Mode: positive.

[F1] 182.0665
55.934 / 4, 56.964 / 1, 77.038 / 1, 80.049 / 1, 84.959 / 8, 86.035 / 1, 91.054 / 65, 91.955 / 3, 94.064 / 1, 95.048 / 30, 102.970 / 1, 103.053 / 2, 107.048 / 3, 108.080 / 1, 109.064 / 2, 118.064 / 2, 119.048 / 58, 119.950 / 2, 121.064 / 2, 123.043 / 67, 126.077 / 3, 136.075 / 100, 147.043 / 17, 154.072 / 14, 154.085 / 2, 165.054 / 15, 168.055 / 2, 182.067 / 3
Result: Ion formula probably C6H8N5O2+. The call may need more than this one scan. Observed at 3.3 min.

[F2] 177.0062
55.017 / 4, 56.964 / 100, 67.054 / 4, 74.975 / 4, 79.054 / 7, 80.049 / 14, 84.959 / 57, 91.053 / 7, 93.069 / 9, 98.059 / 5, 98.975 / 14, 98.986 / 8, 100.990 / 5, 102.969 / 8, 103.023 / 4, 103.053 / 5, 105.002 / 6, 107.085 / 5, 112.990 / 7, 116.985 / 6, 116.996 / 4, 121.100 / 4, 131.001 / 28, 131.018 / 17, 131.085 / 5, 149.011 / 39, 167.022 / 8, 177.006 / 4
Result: Probably not a sample metabolite as such: calcium adduct ion, CaC4H9O5+. Observed at 3.4 min.

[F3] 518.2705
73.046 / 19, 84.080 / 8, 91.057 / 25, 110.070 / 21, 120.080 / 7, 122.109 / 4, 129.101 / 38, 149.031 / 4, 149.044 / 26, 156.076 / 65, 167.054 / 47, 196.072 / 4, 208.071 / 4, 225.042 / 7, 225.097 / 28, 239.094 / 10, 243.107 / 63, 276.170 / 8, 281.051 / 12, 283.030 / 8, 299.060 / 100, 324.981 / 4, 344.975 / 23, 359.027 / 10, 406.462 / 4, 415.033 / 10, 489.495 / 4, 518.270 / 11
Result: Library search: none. Formula: undetermined. Low-mass fragments fit 156.076 C6H10N3O2+, 129.101 C6H13N2O+, 120.080 C8H10N+, 110.070 C5H8N3+, 84.080 C5H10N+. Observed at 3.3 min.

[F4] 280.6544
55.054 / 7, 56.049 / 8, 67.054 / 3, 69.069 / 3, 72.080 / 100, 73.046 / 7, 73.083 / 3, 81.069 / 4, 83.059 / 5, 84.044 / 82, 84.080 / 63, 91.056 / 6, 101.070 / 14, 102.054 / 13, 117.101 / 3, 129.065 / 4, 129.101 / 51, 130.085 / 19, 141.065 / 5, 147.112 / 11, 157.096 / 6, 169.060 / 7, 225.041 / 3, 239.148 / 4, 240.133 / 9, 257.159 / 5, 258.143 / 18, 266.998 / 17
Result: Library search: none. Formula: undetermined. Low-mass fragments fit 72.080 C4H10N+, 56.049 C3H6N+, 55.054 C4H7+. Observed at 3.4 min.

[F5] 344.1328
53.988 / 15, 57.070 / 13 [C4H9+], 73.046 / 39, 86.095 / 14 [C5H12N+], 91.056 / 60, 93.053 / 16 [C3H9O3+], 97.028 / 18 [C5H5O2+], 119.048 / 17 [C8H7O+], 122.861 / 20, 123.043 / 48 [C7H7O2+], 127.039 / 19 [C6H7O3+], 136.075 / 47 [C8H10NO+], 144.064 / 26 [C6H10NO3+], 147.043 / 27 [C9H7O2+ loss of C6H15NO6], 148.074 / 66 [C9H10NO+ loss of C6H12O7], 160.075 / 16 [C10H10NO+ loss of C5H12O7], 165.053 / 77 [C9H9O3+ loss of C6H13NO5], 167.125 / 14, 182.079 / 43 [C9H12NO3+ loss of C6H10O5], 262.106 / 17 [C14H16NO4+ loss of CH6O4], 271.713 / 15, 280.117 / 100, 308.112 / 82, 326.122 / 76 [C15H20NO7+ loss of H2O], 326.966 / 31
Result: The ion is C15H22NO8+. Observed at 3.3 min.

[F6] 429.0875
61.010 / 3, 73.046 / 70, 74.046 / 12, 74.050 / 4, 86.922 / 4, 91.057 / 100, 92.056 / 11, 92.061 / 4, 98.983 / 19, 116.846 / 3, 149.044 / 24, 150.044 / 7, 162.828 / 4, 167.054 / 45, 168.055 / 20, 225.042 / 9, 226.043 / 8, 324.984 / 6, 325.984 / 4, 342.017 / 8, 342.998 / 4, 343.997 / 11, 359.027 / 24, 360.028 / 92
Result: Reads as siloxane background ion. A better scan would help confirm this. Observed at 3.4 min.

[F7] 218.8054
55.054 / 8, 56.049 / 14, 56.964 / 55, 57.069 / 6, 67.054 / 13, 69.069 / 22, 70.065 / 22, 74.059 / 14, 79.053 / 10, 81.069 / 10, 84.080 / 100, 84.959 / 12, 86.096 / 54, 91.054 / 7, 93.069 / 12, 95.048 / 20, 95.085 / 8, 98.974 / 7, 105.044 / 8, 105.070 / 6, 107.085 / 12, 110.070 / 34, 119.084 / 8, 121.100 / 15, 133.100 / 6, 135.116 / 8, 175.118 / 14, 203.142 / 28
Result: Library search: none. Formula: undetermined. Observed at 3.4 min.

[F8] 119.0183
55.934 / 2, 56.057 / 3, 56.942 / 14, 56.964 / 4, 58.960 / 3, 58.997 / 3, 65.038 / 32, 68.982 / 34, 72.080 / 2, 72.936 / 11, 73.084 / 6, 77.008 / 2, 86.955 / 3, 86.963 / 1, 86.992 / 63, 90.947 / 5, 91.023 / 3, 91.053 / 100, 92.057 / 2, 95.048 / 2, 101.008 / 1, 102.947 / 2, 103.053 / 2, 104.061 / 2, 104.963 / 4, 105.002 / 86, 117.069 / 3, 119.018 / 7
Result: Probably not a sample metabolite as such: magnesium adduct ion, MgC2H7O4+. Observed at 3.4 min.

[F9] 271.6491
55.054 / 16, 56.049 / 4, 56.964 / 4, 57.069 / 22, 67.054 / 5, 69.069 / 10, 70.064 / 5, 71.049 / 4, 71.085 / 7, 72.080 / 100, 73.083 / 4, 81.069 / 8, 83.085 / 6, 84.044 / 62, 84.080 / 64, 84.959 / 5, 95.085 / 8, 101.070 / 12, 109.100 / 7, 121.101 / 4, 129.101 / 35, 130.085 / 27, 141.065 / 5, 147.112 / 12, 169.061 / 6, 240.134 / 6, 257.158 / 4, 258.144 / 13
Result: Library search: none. Formula: undetermined. Low-mass fragments fit 71.085 C5H11+, 70.064 C4H8N+, 69.069 C5H9+, 67.054 C5H7+, 57.069 C4H9+, 55.054 C4H7+. Observed at 3.4 min.

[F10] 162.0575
53.939 / 5, 56.049 / 4, 56.964 / 8, 58.994 / 7 [C2H3S+ loss of C4H9NO2], 60.080 / 4, 70.065 / 3, 73.010 / 100 [C3H5S+ loss of C3H7NO2], 74.005 / 10 [C2H4NS+ loss of C4H8O2], 79.054 / 4 [C6H7+ loss of H5NO2S], 80.049 / 4 [C5H6N+ loss of CH6O2S], 84.959 / 3, 85.028 / 5 [C4H5O2+ loss of C2H7NS], 87.043 / 3, 91.054 / 4, 98.059 / 5 [C5H8NO+ loss of CH4OS], 103.038 / 4, 105.069 / 4, 106.064 / 7, 106.072 / 4, 116.070 / 6 [C5H10NO2+ loss of CH2S], 120.030 / 4, 120.080 / 4, 126.054 / 4, 127.017 / 48, 134.035 / 4, 134.059 / 5, 145.031 / 6 [C6H9O2S+ loss of NH3], 162.054 / 10
Result: [M+H]+ of C6H11NO2S, probably S-allyl-L-cysteine, C=CCSCC(N)C(=O)O. Observed at 3.4 min.
Possible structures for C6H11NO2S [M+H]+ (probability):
  S-allyl-L-cysteine, C=CCSCC(N)C(=O)O, p=0.70
  none of these, p=0.30

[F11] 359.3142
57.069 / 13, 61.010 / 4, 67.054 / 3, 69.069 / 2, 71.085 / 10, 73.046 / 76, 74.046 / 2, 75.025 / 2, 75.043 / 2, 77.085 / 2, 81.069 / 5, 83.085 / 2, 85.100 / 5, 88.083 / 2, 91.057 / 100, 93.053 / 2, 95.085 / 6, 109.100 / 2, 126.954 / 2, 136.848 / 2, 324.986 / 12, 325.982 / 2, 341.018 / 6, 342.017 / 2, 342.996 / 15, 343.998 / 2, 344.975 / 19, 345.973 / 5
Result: The ion is C21H43O4+. Much of the strong signal is not assigned to this ion. Observed at 3.4 min.

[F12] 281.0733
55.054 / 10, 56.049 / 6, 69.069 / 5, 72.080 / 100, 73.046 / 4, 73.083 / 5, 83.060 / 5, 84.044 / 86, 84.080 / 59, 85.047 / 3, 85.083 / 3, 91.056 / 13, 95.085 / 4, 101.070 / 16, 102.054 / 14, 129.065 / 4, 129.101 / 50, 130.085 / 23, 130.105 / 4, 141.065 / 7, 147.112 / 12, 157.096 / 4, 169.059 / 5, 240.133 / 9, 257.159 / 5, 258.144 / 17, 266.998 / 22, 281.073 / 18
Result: Reads as siloxane background ion. A better scan would help confirm this. Observed at 3.4 min.

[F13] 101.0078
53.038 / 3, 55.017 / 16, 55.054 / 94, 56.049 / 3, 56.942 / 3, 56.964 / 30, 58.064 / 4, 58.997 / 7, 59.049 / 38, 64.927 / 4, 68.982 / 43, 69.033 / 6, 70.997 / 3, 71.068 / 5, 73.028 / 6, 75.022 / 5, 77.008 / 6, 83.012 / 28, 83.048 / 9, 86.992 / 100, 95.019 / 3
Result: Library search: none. Formula: undetermined. Precursor loses CH4O to 68.982. Observed at 3.3 min.

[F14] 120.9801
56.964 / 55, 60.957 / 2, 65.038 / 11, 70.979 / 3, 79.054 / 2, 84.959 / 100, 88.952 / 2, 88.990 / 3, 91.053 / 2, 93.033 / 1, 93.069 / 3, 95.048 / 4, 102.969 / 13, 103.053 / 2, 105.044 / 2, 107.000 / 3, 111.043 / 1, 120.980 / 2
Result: Probably not a sample metabolite as such: calcium adduct ion, CaCH5O4+. Observed at 3.3 min.

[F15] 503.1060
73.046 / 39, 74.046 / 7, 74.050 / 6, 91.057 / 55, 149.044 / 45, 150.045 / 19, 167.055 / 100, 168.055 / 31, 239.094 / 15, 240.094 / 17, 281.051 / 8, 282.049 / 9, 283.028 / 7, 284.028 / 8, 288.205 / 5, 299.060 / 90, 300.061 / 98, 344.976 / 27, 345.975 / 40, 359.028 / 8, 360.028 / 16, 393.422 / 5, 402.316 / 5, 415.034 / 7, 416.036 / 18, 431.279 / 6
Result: Reads as siloxane background ion. Observed at 3.3 min.

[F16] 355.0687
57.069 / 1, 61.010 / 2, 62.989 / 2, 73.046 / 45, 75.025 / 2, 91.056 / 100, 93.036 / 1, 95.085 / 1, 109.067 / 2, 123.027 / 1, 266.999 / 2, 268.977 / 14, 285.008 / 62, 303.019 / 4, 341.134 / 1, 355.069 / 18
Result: Reads as siloxane background ion. Observed at 3.3 min.

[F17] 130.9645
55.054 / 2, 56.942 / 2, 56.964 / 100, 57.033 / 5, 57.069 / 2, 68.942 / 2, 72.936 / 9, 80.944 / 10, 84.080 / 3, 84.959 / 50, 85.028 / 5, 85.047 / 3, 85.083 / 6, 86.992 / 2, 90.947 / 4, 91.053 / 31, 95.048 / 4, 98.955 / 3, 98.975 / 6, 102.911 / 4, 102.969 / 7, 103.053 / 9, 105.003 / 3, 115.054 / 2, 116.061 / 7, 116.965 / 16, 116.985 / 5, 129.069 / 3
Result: Probably not a sample metabolite as such: calcium adduct ion, CaC2H3O4+. A better scan would help confirm this. Observed at 3.4 min.

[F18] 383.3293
57.069 / 13 [C4H9+], 67.053 / 5 [C5H7+], 69.069 / 7 [C5H9+], 71.085 / 6 [C5H11+], 76.901 / 3, 81.069 / 37 [C6H9+], 83.085 / 8 [C6H11+], 85.101 / 4 [C6H13+], 93.069 / 4 [C7H9+], 95.085 / 19 [C7H11+], 97.100 / 4 [C7H13+], 107.048 / 5 [C7H7O+], 107.085 / 5 [C8H11+], 109.100 / 7 [C8H13+], 121.100 / 4 [C9H13+], 123.116 / 3 [C9H15+], 135.116 / 8 [C10H15+], 149.131 / 4 [C11H17+], 157.100 / 7 [C12H13+], 161.095 / 8 [C11H13O+], 163.110 / 4 [C11H15O+], 163.146 / 4 [C12H19+], 175.111 / 6 [C12H15O+], 177.163 / 4 [C13H21+], 247.241 / 8 [C18H31+ loss of C9H12O], 327.077 / 6, 365.320 / 5, 383.329 / 100 [C27H43O+ precursor]
Result: [M+H]+ of C27H42O; a weak lead is 3,5-cholestadien-7-one, CC(C)CCCC(C)C1CCC2C3C(=O)C=C4C=CCCC4(C)C3CCC12C or something close to it. Class: Steroids and steroid derivatives. Observed at 3.4 min.
Possible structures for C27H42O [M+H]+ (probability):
  3,5-cholestadien-7-one, CC(C)CCCC(C)C1CCC2C3C(=O)C=C4C=CCCC4(C)C3CCC12C, p=0.41
  CC(C)CCCC(C)C1CCC2C3=CC=C4CC(=O)CCC4(C)C3CCC21C, p=0.20
  CC(C)CCCC(C)C1CCC2C3=CC(=O)C4CC=CCC4(C)C3CCC21C, p=0.06
  none of these, p=0.33

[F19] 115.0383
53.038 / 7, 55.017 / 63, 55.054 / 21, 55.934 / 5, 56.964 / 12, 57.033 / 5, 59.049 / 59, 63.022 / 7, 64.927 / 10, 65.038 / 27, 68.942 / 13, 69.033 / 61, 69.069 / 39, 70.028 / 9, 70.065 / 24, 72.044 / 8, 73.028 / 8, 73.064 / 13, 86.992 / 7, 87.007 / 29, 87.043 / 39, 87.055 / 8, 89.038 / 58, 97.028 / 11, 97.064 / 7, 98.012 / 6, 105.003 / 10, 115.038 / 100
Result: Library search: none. Formula: undetermined. Precursor loses CO to 87.043, C2H4 to 87.007, CH2O2 to 69.033, C2H4O2 to 55.017. Low-mass fragments fit 97.028 C5H5O2+, 87.043 C4H7O2+, 87.007 C3H3O3+, 73.028 C3H5O2+, 70.028 C3H4NO+, 69.033 C4H5O+, 65.038 C5H5+, 63.022 C5H3+, 59.049 C3H7O+, 57.033 C3H5O+, 55.054 C4H7+, 55.017 C3H3O+, 53.038 C4H5+. Observed at 3.3 min.

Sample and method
Species: Homo sapiens
Instrument: Orbitrap Fusion Lumos
Preparation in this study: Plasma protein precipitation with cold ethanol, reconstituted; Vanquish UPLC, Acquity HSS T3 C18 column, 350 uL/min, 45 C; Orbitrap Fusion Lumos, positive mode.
This injection: material: plasma (NIST RM 8231 suite); group: suite 3 material A; method: C18 HSS T3, positive mode; extract: cold ethanol protein precipitation
Data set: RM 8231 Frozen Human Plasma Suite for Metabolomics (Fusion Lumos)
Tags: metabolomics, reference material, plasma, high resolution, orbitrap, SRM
